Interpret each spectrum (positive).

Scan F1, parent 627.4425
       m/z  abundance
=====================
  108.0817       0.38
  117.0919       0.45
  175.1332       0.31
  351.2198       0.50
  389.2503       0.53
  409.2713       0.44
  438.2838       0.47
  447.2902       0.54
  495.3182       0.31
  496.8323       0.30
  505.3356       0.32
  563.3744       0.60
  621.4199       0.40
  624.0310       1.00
By mass alone: 108.0817 C7H10N+. Retention 11.0 min.

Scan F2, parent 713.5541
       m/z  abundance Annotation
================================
  109.0292       0.40  C6H5O2+
  109.1031       0.24   C8H13+
  123.1152       0.29   C9H15+
  127.0382       0.34  C6H7O3+
  195.0029       1.00
  207.2111       0.23  C15H27+
  299.2630       0.19
  327.2885       0.55 C20H39O3+
  328.2938       0.29
  369.2621       0.66
  370.2656       0.31
  523.4698       0.69 C33H63O4+
  524.4736       0.49
  711.4165       0.35
Ion formula probably C41H77O9+. This ion alone may not settle the call. (p = 0.77). Retention 10.6 min.

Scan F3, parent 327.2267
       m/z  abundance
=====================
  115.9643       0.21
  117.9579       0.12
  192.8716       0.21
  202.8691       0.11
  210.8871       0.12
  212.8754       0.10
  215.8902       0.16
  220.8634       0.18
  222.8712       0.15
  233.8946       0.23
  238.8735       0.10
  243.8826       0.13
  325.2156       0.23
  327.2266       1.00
No annotation. Retention 13.1 min.

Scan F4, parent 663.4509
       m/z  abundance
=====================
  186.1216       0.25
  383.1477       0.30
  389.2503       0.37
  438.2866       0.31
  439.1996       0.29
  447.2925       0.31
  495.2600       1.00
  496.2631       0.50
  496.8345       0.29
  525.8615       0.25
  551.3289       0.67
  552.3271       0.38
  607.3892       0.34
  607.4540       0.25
The ion is C42H64O4P+. Much of the strong signal is not assigned to this ion. Retention 11.6 min.

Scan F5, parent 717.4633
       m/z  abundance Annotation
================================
   83.0889       0.04
   95.0818       0.04
   97.1023       0.04   C7H13+
  125.1339       0.05   C9H17+
  176.9915       0.08 C3H7NaO5P+
  195.0020       1.00 C3H9NaO6P+
  299.2469       0.04
  342.2185       0.06
  401.2076       0.05 C18H35NaO6P+
  467.2968       0.04 C24H44NaO7+
  523.4703       0.10
  524.4583       0.04
  621.4194       0.05
  717.4614       0.18 C36H71NaO10P+ (precursor)
Ion formula probably C36H71NaO10P+. (p = 0.58). Retention 13.3 min.

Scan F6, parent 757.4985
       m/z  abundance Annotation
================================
  115.0769       0.07 C6H11O2+
  186.1247       0.09
  195.0029       1.00 C3H9NaO6P+
  400.2590       0.10
  409.2675       0.10
  467.3062       0.08 C26H43O7+
  525.3471       0.06
  563.5013       0.09
  564.4990       0.09
  589.5267       0.06 C35H74O4P+
  621.4137       0.07
  738.4948       0.06
  755.4470       0.11
  757.5023       0.10 C39H75NaO10P+ (precursor)
Likely formula C39H75O10P ([M+Na]+, ion C39H75NaO10P+). Class: Glycerophospholipids. (p = 0.75). Retention 10.8 min.

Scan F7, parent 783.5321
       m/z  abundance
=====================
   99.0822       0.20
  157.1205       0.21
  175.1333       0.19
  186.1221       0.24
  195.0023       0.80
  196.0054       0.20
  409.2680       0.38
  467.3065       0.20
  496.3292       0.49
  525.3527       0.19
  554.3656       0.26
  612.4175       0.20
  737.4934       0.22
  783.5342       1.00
Losses from the precursor: C2H6O to 737.4934. By mass alone: 99.0822 C6H11O+. Retention 11.4 min.

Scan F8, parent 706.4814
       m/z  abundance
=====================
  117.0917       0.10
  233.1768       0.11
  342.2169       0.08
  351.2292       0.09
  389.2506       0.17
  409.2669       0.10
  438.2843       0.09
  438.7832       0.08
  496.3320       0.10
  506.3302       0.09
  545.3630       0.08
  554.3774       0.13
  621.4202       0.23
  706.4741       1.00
Candidate ion formulas, none certain: C40H69NO7P+ 0.26. Retention 12.6 min.

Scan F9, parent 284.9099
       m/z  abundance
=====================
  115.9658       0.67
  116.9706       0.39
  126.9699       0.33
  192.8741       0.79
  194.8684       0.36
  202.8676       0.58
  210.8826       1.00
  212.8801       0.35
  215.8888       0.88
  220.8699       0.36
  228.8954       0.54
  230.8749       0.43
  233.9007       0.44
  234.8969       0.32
Reads as inorganic or metal-containing ion. (p = 0.80). Retention 11.5 min.

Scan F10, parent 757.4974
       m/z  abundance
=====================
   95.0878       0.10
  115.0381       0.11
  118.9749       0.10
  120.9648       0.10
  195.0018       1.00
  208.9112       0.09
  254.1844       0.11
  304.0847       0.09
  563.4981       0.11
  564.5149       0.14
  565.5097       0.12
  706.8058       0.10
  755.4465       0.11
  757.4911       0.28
Ion formula probably C39H75NaO10P+. (p = 0.65). Retention 12.5 min.

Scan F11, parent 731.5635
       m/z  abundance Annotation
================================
   95.0878       0.27
  109.0277       0.29  C6H5O2+
  109.1005       0.18   C8H13+
  123.1162       0.25   C9H15+
  127.0390       0.22  C6H7O3+
  145.0491       0.46  C6H9O4+
  207.2124       0.34  C15H27+
  225.2214       0.26 C15H29O+
  243.2315       0.22 C15H31O2+
  299.2537       0.20
  327.2877       0.35 C20H39O3+
  369.2610       1.00
  370.2656       0.47
  387.2730       0.52
Ion formula probably C41H79O10+. (p = 0.79). Retention 10.5 min.

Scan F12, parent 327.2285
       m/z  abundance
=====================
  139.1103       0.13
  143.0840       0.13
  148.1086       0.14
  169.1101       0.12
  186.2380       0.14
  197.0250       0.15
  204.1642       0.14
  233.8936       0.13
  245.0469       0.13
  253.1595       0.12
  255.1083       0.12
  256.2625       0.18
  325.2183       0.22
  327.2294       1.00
Ion formula probably C20H32NaO2+. This ion alone may not settle the call. Much of the strong signal is not assigned to this ion. Retention 10.4 min.

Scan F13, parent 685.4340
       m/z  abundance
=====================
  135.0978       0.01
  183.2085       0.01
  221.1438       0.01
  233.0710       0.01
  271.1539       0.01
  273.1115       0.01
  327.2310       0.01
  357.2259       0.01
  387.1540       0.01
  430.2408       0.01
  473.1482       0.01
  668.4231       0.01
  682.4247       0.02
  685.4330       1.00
Ion formula probably C42H63NaO4P+. This ion alone may not settle the call. Retention 11.5 min.

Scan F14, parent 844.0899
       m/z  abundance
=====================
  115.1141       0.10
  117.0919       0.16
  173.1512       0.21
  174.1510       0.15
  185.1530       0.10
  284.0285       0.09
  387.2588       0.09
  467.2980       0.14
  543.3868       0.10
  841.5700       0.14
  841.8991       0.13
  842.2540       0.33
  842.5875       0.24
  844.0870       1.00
By mass alone: 174.1510 C9H20NO2+. Retention 12.1 min.

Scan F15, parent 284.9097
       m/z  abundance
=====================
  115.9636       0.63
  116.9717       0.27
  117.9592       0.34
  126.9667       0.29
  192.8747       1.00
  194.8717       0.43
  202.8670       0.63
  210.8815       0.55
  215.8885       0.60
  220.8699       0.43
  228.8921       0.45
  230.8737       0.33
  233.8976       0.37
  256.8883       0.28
Reads as inorganic or metal-containing ion. (p = 0.80). Retention 12.6 min.

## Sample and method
Source given for the study: environmental samples
Instrument: maXis
Preparation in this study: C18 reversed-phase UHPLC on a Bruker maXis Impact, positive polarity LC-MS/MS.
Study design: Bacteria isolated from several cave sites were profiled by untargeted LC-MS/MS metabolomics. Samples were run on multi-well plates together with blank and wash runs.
Material: bacterial isolate
Setting: cave
Title: Cave Bacteria Metabolic Profiling
